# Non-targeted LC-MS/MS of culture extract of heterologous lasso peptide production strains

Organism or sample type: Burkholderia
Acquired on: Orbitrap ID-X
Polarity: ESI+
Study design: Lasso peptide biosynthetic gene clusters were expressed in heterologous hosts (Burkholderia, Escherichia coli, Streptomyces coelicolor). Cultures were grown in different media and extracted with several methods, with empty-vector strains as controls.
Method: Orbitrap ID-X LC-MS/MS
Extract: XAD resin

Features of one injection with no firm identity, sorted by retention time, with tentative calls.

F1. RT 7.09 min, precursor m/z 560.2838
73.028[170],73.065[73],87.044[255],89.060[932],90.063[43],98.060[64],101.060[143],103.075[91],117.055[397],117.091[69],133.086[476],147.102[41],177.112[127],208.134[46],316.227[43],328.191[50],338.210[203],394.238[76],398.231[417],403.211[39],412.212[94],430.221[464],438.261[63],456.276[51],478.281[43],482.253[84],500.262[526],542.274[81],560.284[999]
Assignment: Ion C28H43NNaO9+, likely [M+Na]+ of C28H43NO9; structure open. This scan alone may not settle the call.
Structure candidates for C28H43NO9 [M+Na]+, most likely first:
  0.12 CCC(=O)OC(C)C=CC(=O)NC1CC(C)C(CC=C(C)C=CC2OC(C)(O)C(O)C3(CO3)C2O)OC1C
  0.07 CC(=O)OC(C)C=CC(=O)NC1CC(C)C(CC=C(C)C=CC2CC(O)(CO)CC(CC(=O)O)O2)OC1C (in silico)
  0.04 CC(=O)OC(C)C=CC(=O)NC1CC(C)C(CC=C(C)C=CC2CC(C)(O)CC(O)(CC(=O)O)O2)OC1C
  0.03 CC(=O)OC(C)C=CC(=O)NC1CC(C)C(CC=C(C)C=CC2OC(CC(=O)O)CC(CO)C2O)OC1C
  0.74 not listed
Assigned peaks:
  560.284: precursor
  542.274: C28H41NNaO8+
  500.262: C26H39NNaO7+
  478.281: C26H40NO7+
  456.276: C27H38NO5+
  438.261: C25H37NNaO4+
  403.211: C23H31O6+
  398.231: C22H33NNaO4+
  394.238: C25H32NO3+
  338.210: C20H29NNaO2+
  328.191: C20H26NO3+
  316.227: C20H30NO2+
  177.112: C8H17O4+
  147.102: C7H15O3+
  117.091: C6H13O2+
  117.055: C5H9O3+
  103.075: C5H11O2+
  101.060: C5H9O2+
  98.060: C5H8NO+
  89.060: C4H9O2+
  87.044: C4H7O2+
  73.065: C4H9O+
  73.028: C3H5O2+

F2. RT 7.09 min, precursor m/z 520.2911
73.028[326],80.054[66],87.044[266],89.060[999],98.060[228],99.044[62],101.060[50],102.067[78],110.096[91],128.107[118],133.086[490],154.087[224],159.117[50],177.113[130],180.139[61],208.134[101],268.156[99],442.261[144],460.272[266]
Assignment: [M+H]+ of C28H41NO8; a weak lead is Spliceostatin D, C=C1CC(CC(=O)O)OC(C=CC(C)=CCC2OC(C)C(NC(=O)C=CC(C)OC(C)=O)CC2C)C1O or something close to it.
Assigned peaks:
  208.134: C12H18NO2+
  180.139: C11H18NO+
  159.117: C12H15+
  154.087: C8H12NO2+
  128.107: C7H14NO+
  110.096: C7H12N+
  101.060: C5H9O2+
  99.044: C5H7O2+
  98.060: C5H8NO+
  87.044: C4H7O2+
  73.028: C3H5O2+

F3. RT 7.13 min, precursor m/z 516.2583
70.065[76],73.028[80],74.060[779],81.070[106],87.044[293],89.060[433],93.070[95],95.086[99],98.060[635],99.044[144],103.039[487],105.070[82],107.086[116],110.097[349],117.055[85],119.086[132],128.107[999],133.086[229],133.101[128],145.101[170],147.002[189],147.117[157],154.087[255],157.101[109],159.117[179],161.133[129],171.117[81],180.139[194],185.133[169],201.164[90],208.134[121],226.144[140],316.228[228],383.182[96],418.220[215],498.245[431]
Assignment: Ion formula probably C28H38NO8+. Another ion of the same compound would help confirm this.
Assigned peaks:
  316.228: C20H30NO2+
  226.144: C12H20NO3+
  208.134: C12H18NO2+
  201.164: C15H21+
  185.133: C14H17+
  180.139: C11H18NO+
  171.117: C13H15+
  161.133: C12H17+
  159.117: C12H15+
  157.101: C12H13+
  154.087: C8H12NO2+
  147.117: C11H15+
  145.101: C11H13+
  128.107: C7H14NO+
  119.086: C9H11+
  117.055: C5H9O3+
  110.097: C7H12N+
  107.086: C8H11+
  105.070: C8H9+
  103.039: C4H7O3+
  99.044: C5H7O2+
  98.060: C5H8NO+
  95.086: C7H11+
  93.070: C7H9+
  87.044: C4H7O2+
  81.070: C6H9+
  74.060: C3H8NO+
  73.028: C3H5O2+
  70.065: C4H8N+

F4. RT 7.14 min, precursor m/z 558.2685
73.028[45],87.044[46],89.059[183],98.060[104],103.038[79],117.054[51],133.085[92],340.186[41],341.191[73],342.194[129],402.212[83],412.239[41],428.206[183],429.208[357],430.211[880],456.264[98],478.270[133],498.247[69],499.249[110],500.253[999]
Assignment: Composition C28H41NNaO9+; not identified further. This scan alone may not settle the call.

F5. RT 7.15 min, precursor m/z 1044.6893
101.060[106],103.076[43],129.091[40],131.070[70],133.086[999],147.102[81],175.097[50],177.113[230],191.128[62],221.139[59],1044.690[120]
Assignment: Fragments with one fitting formula: 147.102 C7H15O3+, 131.070 C6H11O3+, 101.060 C5H9O2+.

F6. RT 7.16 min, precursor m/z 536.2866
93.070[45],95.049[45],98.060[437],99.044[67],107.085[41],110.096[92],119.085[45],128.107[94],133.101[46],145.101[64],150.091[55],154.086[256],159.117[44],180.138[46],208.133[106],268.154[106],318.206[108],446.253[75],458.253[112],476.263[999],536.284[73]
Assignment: Composition C28H42NO9+; not identified further.
Assigned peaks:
  536.284: precursor
  458.253: C26H36NO6+
  446.253: C25H36NO6+
  318.206: C19H28NO3+
  268.154: C14H22NO4+
  208.133: C12H18NO2+
  180.138: C11H18NO+
  159.117: C12H15+
  154.086: C8H12NO2+
  150.091: C9H12NO+
  145.101: C11H13+
  128.107: C7H14NO+
  119.085: C9H11+
  110.096: C7H12N+
  107.085: C8H11+
  99.044: C5H7O2+
  98.060: C5H8NO+
  95.049: C6H7O+
  93.070: C7H9+

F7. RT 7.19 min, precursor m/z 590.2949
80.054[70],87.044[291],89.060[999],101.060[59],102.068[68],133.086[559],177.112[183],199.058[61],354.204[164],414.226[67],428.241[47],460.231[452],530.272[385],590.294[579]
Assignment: Ion C29H45NNaO10+, likely [M+Na]+ of C29H45NO10; structure open. Likely class: Organooxygen compounds. This scan alone may not settle the call.
Assigned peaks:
  590.294: precursor
  530.272: C27H41NNaO8+
  460.231: C23H35NNaO7+
  428.241: C23H35NNaO5+
  354.204: C20H29NNaO3+
  199.058: C7H12NaO5+
  177.112: C8H17O4+
  101.060: C5H9O2+
  89.060: C4H9O2+
  87.044: C4H7O2+

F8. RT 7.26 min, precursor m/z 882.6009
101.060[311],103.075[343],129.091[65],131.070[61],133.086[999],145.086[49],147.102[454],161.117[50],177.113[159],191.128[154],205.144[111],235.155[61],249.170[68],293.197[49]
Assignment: Ion formula probably C41H88NO18+.
Assigned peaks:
  249.170: C12H25O5+
  205.144: C10H21O4+
  191.128: C9H19O4+
  177.113: C8H17O4+
  161.117: C8H17O3+
  147.102: C7H15O3+
  145.086: C7H13O3+
  131.070: C6H11O3+
  129.091: C7H13O2+
  103.075: C5H11O2+
  101.060: C5H9O2+

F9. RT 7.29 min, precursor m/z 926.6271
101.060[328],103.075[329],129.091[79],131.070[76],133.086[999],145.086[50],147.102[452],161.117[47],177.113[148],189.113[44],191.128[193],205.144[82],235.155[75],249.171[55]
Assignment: Fragments with one fitting formula: 147.102 C7H15O3+, 131.070 C6H11O3+, 129.091 C7H13O2+, 103.075 C5H11O2+, 101.060 C5H9O2+.

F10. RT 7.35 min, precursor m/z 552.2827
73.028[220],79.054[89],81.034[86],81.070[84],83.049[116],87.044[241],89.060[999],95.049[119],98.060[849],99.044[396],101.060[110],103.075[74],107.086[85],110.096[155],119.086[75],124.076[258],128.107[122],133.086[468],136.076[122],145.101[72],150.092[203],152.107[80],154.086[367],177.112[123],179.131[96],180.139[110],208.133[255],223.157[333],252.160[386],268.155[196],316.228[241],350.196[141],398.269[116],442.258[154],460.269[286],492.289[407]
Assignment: Ion C28H42NO10+, likely [M+H]+ of C28H41NO10; structure open.
Assigned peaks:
  460.269: C26H38NO6+
  442.258: C26H36NO5+
  398.269: C25H36NO3+
  350.196: C19H28NO5+
  316.228: C20H30NO2+
  268.155: C14H22NO4+
  252.160: C14H22NO3+
  223.157: C13H21NO2+•
  208.133: C12H18NO2+
  180.139: C11H18NO+
  177.112: C8H17O4+
  154.086: C8H12NO2+
  152.107: C9H14NO+
  150.092: C9H12NO+
  145.101: C11H13+
  136.076: C8H10NO+
  128.107: C7H14NO+
  124.076: C7H10NO+
  119.086: C9H11+
  110.096: C7H12N+
  107.086: C8H11+
  103.075: C5H11O2+
  101.060: C5H9O2+
  99.044: C5H7O2+
  98.060: C5H8NO+
  95.049: C6H7O+
  89.060: C4H9O2+
  87.044: C4H7O2+
  83.049: C5H7O+
  81.070: C6H9+
  81.034: C5H5O+
  79.054: C6H7+
  73.028: C3H5O2+

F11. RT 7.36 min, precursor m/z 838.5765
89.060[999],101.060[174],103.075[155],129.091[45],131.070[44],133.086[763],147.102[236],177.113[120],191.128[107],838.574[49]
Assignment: Fragments with one fitting formula: 147.102 C7H15O3+, 103.075 C5H11O2+, 101.060 C5H9O2+, 89.060 C4H9O2+. Often a marker: 89.060 (polyethylene glycol unit); isomers are possible.

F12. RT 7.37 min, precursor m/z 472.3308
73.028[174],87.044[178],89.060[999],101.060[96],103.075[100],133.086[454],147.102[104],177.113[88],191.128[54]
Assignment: Fragments with one fitting formula: 147.102 C7H15O3+, 103.075 C5H11O2+, 101.060 C5H9O2+, 89.060 C4H9O2+, 87.044 C4H7O2+, 73.028 C3H5O2+. Often a marker: 89.060 (polyethylene glycol unit); isomers are possible.

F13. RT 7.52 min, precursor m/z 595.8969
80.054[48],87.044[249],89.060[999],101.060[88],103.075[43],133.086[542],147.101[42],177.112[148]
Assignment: Fragments with one fitting formula: 101.060 C5H9O2+, 89.060 C4H9O2+, 87.044 C4H7O2+. Often a marker: 89.060 (polyethylene glycol unit); isomers are possible.

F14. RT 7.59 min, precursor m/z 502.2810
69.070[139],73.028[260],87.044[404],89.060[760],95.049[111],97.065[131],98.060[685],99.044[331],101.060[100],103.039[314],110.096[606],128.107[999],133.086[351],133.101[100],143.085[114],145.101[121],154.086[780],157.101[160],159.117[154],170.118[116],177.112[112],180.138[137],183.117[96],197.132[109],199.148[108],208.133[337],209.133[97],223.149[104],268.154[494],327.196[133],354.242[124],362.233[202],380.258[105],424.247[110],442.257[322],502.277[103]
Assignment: Ion C28H40NO7+, likely [M+H]+ of C28H39NO7; structure open.
Assigned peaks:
  502.277: precursor
  442.257: C26H36NO5+
  424.247: C26H34NO4+
  380.258: C25H34NO2+
  362.233: C21H32NO4+
  354.242: C23H32NO2+
  327.196: C21H27O3+
  268.154: C14H22NO4+
  223.149: C17H19+
  209.133: C16H17+
  208.133: C12H18NO2+
  199.148: C15H19+
  197.132: C15H17+
  183.117: C14H15+
  180.138: C11H18NO+
  170.118: C9H16NO2+
  159.117: C12H15+
  157.101: C12H13+
  154.086: C8H12NO2+
  145.101: C11H13+
  143.085: C11H11+
  128.107: C7H14NO+
  110.096: C7H12N+
  103.039: C4H7O3+
  101.060: C5H9O2+
  99.044: C5H7O2+
  98.060: C5H8NO+
  97.065: C6H9O+
  95.049: C6H7O+
  87.044: C4H7O2+
  73.028: C3H5O2+
  69.070: C5H9+

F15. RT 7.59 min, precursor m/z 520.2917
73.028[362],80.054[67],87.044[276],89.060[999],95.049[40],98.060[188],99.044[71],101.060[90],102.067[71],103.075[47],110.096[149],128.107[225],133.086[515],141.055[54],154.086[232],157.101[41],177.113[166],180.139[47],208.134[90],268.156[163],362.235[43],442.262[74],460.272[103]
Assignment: [M+H]+ of C28H41NO8; a weak lead is Spliceostatin D, C=C1CC(CC(=O)O)OC(C=CC(C)=CCC2OC(C)C(NC(=O)C=CC(C)OC(C)=O)CC2C)C1O or something close to it.
Assigned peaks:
  208.134: C12H18NO2+
  180.139: C11H18NO+
  157.101: C12H13+
  154.086: C8H12NO2+
  141.055: C7H9O3+
  128.107: C7H14NO+
  110.096: C7H12N+
  103.075: C5H11O2+
  101.060: C5H9O2+
  99.044: C5H7O2+
  98.060: C5H8NO+
  95.049: C6H7O+
  87.044: C4H7O2+
  73.028: C3H5O2+
